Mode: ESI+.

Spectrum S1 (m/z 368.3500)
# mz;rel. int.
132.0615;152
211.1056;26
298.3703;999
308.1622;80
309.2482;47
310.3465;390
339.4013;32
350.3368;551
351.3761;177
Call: Ion formula C23H46NO2+; adduct and structure open. A better scan would help confirm this. Retention 36.3 min.

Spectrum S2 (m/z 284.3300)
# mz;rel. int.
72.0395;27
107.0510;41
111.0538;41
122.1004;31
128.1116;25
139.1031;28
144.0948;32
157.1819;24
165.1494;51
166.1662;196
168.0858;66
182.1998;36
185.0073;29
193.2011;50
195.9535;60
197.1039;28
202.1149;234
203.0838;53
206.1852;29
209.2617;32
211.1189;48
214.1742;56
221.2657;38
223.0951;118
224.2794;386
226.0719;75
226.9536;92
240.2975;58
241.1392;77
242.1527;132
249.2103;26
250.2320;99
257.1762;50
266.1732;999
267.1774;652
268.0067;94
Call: Ion formula probably C19H42N+. Some main peaks are unassigned, so the spectrum may be mixed. Retention 36.3 min.

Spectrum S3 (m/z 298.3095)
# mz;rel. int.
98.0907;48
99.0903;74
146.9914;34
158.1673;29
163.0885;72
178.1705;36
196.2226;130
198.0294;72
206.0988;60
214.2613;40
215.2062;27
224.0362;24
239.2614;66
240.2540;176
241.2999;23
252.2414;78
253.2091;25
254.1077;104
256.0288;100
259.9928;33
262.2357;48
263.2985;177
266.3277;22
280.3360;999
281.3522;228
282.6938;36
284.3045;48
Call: Ion formula probably C19H40NO+. Some main peaks are unassigned, so the spectrum may be mixed. Retention 36.6 min.

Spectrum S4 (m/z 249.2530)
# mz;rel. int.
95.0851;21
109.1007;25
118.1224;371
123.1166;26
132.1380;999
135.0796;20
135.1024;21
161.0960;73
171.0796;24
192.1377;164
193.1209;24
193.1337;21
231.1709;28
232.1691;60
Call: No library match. Formula: undetermined. Low-mass fragments fit 132.1380 C7H18NO+, 118.1224 C6H16NO+. Retention 36.8 min.

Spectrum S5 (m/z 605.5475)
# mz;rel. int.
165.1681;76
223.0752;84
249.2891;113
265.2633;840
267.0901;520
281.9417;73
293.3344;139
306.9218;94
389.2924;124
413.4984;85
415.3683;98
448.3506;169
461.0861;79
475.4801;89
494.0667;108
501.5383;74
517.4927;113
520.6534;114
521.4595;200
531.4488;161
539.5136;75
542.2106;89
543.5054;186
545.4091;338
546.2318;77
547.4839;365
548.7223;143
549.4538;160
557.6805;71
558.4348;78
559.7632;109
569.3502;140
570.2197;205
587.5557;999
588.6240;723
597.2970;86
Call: Ion formula C39H73O4+; adduct and structure open. A better scan would help confirm this. Some main peaks are unassigned, so the spectrum may be mixed. Retention 36.8 min.

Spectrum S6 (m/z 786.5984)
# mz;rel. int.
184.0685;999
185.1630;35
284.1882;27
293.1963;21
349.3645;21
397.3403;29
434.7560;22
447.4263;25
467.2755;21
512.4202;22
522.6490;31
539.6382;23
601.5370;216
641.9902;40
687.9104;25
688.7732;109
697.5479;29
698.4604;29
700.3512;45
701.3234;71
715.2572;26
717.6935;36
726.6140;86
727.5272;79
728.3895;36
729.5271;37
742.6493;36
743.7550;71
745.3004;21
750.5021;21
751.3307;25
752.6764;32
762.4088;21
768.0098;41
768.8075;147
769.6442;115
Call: Ion formula probably C44H85NO8P+. Some main peaks are unassigned, so the spectrum may be mixed. Retention 36.9 min.

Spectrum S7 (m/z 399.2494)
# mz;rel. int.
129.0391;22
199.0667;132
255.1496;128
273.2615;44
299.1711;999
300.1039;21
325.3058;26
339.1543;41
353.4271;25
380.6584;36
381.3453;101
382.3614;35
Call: Ion formula C18H40O7P+; adduct and structure open. A better scan would help confirm this. Some main peaks are unassigned, so the spectrum may be mixed. Retention 36.9 min.

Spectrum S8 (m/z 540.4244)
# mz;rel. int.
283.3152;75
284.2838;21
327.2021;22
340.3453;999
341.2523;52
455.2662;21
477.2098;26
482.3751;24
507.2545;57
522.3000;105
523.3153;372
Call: Ion formula C31H58NO6+; adduct and structure open. A better scan would help confirm this. Retention 37.1 min.

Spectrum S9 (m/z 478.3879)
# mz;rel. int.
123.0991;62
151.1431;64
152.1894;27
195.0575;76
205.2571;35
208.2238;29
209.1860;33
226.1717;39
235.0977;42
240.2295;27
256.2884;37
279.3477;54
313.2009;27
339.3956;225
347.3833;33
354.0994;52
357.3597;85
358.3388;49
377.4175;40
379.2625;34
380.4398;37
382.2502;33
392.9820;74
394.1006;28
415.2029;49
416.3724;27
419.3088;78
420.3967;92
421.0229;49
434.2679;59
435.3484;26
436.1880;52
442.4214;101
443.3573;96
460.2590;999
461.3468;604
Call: Ion formula probably C29H52NO4+. Retention 37.3 min.

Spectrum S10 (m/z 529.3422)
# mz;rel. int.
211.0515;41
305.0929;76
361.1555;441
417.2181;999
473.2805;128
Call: Ion formula probably C32H50O4P+. Estimated probability 0.52. Retention 37.7 min.

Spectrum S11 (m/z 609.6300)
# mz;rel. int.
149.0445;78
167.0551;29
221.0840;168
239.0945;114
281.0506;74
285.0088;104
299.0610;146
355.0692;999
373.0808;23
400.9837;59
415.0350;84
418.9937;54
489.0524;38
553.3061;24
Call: Reads as siloxane background ion. Estimated probability 0.95. Retention 37.9 min.

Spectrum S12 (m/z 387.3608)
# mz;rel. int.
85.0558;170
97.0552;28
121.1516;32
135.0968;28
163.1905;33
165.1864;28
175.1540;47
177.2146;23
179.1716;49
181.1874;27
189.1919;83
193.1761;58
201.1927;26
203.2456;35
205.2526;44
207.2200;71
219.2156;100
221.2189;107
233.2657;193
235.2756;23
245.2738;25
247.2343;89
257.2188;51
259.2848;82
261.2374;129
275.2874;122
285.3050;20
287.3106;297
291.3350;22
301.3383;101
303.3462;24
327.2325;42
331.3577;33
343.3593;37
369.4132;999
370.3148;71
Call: Ion formula C27H47O+; adduct and structure open. A better scan would help confirm this. Some main peaks are unassigned, so the spectrum may be mixed. Retention 37.9 min.

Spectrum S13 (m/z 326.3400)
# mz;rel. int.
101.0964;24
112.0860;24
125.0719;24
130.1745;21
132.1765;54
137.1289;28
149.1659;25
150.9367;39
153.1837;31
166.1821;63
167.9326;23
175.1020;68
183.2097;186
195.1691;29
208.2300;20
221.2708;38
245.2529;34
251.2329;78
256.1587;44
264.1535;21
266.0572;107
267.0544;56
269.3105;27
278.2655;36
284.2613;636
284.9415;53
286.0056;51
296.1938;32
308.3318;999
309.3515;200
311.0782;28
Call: Ion formula probably C21H44NO+. Estimated probability 0.78. Retention 38.2 min.

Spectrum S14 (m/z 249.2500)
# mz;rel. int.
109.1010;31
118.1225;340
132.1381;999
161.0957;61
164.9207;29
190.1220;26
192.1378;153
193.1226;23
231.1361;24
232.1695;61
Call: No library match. Formula: undetermined. Retention 38.2 min.

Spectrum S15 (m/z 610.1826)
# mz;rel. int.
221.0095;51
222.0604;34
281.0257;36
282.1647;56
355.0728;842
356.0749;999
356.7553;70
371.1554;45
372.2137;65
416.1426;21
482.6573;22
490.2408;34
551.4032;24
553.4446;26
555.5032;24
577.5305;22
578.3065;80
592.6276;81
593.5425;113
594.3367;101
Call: Reads as siloxane background ion. A better scan would help confirm this. Estimated probability 0.93. Retention 38.4 min.

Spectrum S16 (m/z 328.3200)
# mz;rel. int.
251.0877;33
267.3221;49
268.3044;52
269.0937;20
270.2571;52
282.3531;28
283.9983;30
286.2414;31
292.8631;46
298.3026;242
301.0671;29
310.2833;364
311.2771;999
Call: Ion formula C20H42NO2+; adduct and structure open. Some main peaks are unassigned, so the spectrum may be mixed. Retention 38.4 min.

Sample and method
Sample origin: Homo sapiens
Instrument: LTQ Orbitrap Velos
Time: 0 h
Material: primary human airway epithelial cells
Method: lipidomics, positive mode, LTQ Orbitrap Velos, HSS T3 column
Treatment: icMERS-CoV infection
Extract: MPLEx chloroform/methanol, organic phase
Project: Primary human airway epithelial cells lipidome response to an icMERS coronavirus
